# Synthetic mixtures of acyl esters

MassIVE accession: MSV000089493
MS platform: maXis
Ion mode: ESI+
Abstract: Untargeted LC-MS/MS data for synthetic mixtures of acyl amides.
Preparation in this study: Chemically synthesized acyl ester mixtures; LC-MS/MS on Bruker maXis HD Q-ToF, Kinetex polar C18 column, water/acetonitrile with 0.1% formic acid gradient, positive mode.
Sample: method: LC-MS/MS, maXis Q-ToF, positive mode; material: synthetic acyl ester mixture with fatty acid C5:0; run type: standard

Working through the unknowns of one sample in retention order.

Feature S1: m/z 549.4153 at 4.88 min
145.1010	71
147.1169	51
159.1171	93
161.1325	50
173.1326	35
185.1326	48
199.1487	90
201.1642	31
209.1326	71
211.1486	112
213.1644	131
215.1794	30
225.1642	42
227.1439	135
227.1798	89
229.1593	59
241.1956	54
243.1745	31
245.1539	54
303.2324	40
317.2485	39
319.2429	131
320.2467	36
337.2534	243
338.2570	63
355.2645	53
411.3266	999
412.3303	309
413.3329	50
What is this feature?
C33H57O6+; most likely C33H56O6 as [M+H]+. No structure assigned. Much of the strong signal is not assigned to this ion.

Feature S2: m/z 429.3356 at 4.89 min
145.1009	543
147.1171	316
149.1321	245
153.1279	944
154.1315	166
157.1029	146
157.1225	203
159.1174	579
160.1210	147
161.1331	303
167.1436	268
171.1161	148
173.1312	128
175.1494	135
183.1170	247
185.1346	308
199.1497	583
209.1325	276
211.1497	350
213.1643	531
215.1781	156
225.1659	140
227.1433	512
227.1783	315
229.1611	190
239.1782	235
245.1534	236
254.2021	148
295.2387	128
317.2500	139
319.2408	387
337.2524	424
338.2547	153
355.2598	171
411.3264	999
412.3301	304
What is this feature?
Ion formula C28H45O3+; adduct and structure open. A better scan would help confirm this.
Annotated peaks: 411.3264 = C28H43O2+ loss of H2O; 254.2021 = C19H26+•; 245.1534 = C16H21O2+; 239.1782 = C18H23+; 227.1783 = C17H23+; 227.1433 = C16H19O+; 215.1781 = C16H23+; 213.1643 = C16H21+; 209.1325 = C16H17+; 183.1170 = C14H15+; 173.1312 = C13H17+; 171.1161 = C13H15+; 167.1436 = C11H19O+; 161.1331 = C12H17+; 159.1174 = C12H15+; 157.1225 = C9H17O2+; 153.1279 = C10H17O+; 149.1321 = C11H17+; 147.1171 = C11H15+; 145.1009 = C11H13+

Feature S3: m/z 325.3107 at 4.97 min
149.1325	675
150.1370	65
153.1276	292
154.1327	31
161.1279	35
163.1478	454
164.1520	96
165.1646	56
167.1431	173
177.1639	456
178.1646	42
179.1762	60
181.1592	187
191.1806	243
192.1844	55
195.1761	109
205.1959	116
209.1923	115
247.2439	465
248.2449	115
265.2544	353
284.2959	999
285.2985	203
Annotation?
Ion formula C21H41O2+; adduct and structure open. Another ion of the same compound would help confirm this.

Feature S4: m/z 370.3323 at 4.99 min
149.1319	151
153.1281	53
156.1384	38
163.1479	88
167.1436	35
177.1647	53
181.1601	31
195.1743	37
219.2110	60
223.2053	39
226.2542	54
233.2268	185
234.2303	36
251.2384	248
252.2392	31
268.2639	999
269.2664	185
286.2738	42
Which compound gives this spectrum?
Ion formula C22H44NO3+; adduct and structure open. A better scan would help confirm this.
Annotated peaks: 286.2738 = C17H36NO2+ loss of C5H8O; 268.2639 = C17H34NO+; 163.1479 = C12H19+; 153.1281 = C10H17O+; 149.1319 = C11H17+

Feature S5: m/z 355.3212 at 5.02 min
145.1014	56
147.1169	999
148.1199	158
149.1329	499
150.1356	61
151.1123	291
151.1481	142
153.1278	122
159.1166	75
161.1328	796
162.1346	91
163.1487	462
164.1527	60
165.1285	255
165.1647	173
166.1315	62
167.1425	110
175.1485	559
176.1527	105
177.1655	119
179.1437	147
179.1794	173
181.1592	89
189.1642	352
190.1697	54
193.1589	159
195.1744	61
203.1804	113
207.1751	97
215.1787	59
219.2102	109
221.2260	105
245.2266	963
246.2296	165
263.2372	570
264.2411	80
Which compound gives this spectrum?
C22H43O3+; most likely C22H42O3 as [M+H]+. No structure assigned. A better scan would help confirm this.
Annotated peaks: 221.2260 = C16H29+; 195.1744 = C13H23O+; 193.1589 = C13H21O+; 189.1642 = C14H21+; 181.1592 = C12H21O+; 179.1794 = C13H23+; 175.1485 = C13H19+; 167.1425 = C11H19O+; 163.1487 = C12H19+; 161.1328 = C12H17+; 159.1166 = C12H15+; 153.1278 = C10H17O+; 151.1481 = C11H19+; 151.1123 = C10H15O+; 149.1329 = C11H17+; 147.1169 = C11H15+; 145.1014 = C11H13+

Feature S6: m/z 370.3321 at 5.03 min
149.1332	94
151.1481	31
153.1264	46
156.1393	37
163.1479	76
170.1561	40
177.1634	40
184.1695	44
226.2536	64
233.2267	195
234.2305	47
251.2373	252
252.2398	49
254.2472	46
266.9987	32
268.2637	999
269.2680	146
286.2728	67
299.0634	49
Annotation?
C22H44NO3+; most likely C22H43NO3 as [M+H]+. No structure assigned.
Annotated peaks: 286.2728 = C17H36NO2+ loss of C5H8O; 268.2637 = C17H34NO+; 254.2472 = C16H32NO+; 251.2373 = C17H31O+; 226.2536 = C15H32N+; 184.1695 = C11H22NO+; 177.1634 = C13H21+; 163.1479 = C12H19+; 153.1264 = C10H17O+; 149.1332 = C11H17+

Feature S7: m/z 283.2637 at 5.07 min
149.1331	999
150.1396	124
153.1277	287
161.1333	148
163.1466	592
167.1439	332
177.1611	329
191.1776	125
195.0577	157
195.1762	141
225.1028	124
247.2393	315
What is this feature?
Ion formula C18H35O2+; adduct and structure open. A better scan would help confirm this.

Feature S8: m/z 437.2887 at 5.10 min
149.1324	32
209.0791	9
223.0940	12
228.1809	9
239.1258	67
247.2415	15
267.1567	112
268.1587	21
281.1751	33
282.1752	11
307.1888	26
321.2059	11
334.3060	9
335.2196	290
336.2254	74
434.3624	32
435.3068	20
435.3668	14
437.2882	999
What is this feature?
Tentative composition C23H42NaO6+. A better scan would help confirm this.
Annotated peaks: 437.2882 = C23H42NaO6+ (precursor); 307.1888 = C16H28NaO4+; 281.1751 = C16H25O4+; 267.1567 = C13H24NaO4+; 247.2415 = C18H31+; 239.1258 = C11H20NaO4+; 149.1324 = C11H17+

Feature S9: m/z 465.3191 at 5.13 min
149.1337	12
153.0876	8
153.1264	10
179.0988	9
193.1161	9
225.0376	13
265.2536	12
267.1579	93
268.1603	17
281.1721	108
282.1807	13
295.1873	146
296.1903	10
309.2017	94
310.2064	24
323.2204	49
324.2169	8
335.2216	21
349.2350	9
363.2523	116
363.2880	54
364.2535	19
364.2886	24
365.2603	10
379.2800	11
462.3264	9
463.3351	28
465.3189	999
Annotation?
Tentative composition C25H46NaO6+. A better scan would help confirm this.
Annotated peaks: 465.3189 = C25H46NaO6+ (precursor); 379.2800 = C21H40NaO4+ loss of C4H6O2; 363.2523 = C22H35O4+; 349.2350 = C19H34NaO4+; 323.2204 = C19H31O4+; 309.2017 = C16H30NaO4+; 295.1873 = C15H28NaO4+; 281.1721 = C14H26NaO4+; 267.1579 = C15H23O4+; 153.1264 = C10H17O+; 153.0876 = C7H14NaO2+

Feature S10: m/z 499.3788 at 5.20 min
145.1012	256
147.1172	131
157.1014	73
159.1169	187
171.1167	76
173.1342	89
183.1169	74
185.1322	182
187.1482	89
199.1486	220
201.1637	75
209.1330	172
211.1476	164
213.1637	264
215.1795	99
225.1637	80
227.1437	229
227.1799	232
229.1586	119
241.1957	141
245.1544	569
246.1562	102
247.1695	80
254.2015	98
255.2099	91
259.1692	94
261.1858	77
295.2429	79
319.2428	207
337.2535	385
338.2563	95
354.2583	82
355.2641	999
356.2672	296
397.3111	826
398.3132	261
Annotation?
Tentatively CCCCCCCC(=O)OC1CCC2(C)C(C1)CC(O)C1C2CC(O)C2(C)C(C(C)CCC(=O)O)CCC12 or a related isomer (C32H54O6, [M+H-2H2O]+).
Candidates for C32H54O6 [M+H-2H2O]+, with the chance of each: CCCCCCCC(=O)OC1CCC2(C)C(C1)CC(O)C1C2CC(O)C2(C)C(C(C)CCC(=O)O)CCC12: 0.18; other: 0.82
Annotated peaks: 397.3111 = C27H41O2+; 355.2641 = C24H35O2+; 337.2535 = C24H33O+; 259.1692 = C17H23O2+; 255.2099 = C19H27+; 247.1695 = C16H23O2+; 241.1957 = C18H25+; 229.1586 = C16H21O+; 227.1799 = C17H23+; 227.1437 = C16H19O+; 225.1637 = C17H21+; 215.1795 = C16H23+; 213.1637 = C16H21+; 211.1476 = C16H19+; 209.1330 = C16H17+; 201.1637 = C15H21+; 199.1486 = C15H19+; 187.1482 = C14H19+; 185.1322 = C14H17+; 183.1169 = C14H15+; 171.1167 = C13H15+; 159.1169 = C12H15+; 157.1014 = C12H13+; 147.1172 = C11H15+; 145.1012 = C11H13+

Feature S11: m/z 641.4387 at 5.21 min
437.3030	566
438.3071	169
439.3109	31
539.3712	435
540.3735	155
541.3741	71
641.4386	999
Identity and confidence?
C37H62NaO7+; most likely C37H62O7 as [M+Na]+. No structure assigned. Class: Steroids and steroid derivatives. A better scan would help confirm this.
Annotated peaks: 641.4386 = C37H62NaO7+ (precursor); 437.3030 = C27H42NaO3+

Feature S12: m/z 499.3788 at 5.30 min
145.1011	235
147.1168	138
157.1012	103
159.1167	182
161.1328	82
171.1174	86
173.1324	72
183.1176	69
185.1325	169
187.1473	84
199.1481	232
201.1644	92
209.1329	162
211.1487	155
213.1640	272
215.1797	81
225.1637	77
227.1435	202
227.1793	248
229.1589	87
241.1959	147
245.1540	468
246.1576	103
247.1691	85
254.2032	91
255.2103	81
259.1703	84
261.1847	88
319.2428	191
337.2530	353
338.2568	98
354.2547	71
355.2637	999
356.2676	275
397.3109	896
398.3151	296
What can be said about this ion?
Tentatively CCCCCCCC(=O)OC1CCC2(C)C(C1)CC(O)C1C2CC(O)C2(C)C(C(C)CCC(=O)O)CCC12 or a related isomer (C32H54O6, [M+H-2H2O]+). Class: Steroids and steroid derivatives.
Candidates for C32H54O6 [M+H-2H2O]+, with the chance of each: CCCCCCCC(=O)OC1CCC2(C)C(C1)CC(O)C1C2CC(O)C2(C)C(C(C)CCC(=O)O)CCC12: 0.18; other: 0.82
Annotated peaks: 397.3109 = C27H41O2+; 355.2637 = C24H35O2+; 337.2530 = C24H33O+; 261.1847 = C17H25O2+; 255.2103 = C19H27+; 247.1691 = C16H23O2+; 245.1540 = C16H21O2+; 229.1589 = C16H21O+; 227.1793 = C17H23+; 227.1435 = C16H19O+; 225.1637 = C17H21+; 215.1797 = C16H23+; 213.1640 = C16H21+; 211.1487 = C16H19+; 209.1329 = C16H17+; 201.1644 = C15H21+; 199.1481 = C15H19+; 187.1473 = C14H19+; 185.1325 = C14H17+; 173.1324 = C13H17+; 171.1174 = C13H15+; 161.1328 = C12H17+; 159.1167 = C12H15+; 157.1012 = C12H13+; 147.1168 = C11H15+; 145.1011 = C11H13+

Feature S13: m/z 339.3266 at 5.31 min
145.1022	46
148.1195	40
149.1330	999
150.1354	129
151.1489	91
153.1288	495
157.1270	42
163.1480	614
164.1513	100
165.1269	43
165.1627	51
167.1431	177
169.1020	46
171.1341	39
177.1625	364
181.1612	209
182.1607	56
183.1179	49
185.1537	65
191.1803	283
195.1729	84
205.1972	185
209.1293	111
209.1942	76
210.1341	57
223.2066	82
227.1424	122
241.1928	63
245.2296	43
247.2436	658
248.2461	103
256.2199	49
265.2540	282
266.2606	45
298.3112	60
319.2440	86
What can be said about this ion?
Ion formula C22H43O2+; adduct and structure open. A better scan would help confirm this.

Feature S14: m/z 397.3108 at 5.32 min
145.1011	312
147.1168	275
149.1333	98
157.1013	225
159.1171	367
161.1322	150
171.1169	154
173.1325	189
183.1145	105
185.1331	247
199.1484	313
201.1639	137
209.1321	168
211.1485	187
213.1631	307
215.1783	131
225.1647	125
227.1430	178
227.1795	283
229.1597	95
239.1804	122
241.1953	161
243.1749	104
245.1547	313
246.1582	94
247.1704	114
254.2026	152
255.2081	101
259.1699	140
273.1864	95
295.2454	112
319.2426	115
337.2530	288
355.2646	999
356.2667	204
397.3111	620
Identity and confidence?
Tentative composition C27H41O2+.
Annotated peaks: 397.3111 = C27H41O2+ (precursor); 337.2530 = C24H33O+ loss of C3H8O; 319.2426 = C24H31+ loss of C3H10O2; 259.1699 = C17H23O2+; 254.2026 = C19H26+•; 243.1749 = C17H23O+; 241.1953 = C18H25+; 227.1795 = C17H23+; 227.1430 = C16H19O+; 215.1783 = C16H23+; 213.1631 = C16H21+; 211.1485 = C16H19+; 209.1321 = C16H17+; 201.1639 = C15H21+; 199.1484 = C15H19+; 173.1325 = C13H17+; 171.1169 = C13H15+; 161.1322 = C12H17+; 159.1171 = C12H15+; 157.1013 = C12H13+; 147.1168 = C11H15+; 145.1011 = C11H13+

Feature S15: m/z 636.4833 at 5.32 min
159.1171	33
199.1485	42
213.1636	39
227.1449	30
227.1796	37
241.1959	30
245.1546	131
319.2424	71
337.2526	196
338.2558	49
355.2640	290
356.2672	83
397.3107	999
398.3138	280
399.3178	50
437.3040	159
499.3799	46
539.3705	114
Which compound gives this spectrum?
Tentative composition C37H66NO7+. Another ion of the same compound would help confirm this. Much of the strong signal is not assigned to this ion.
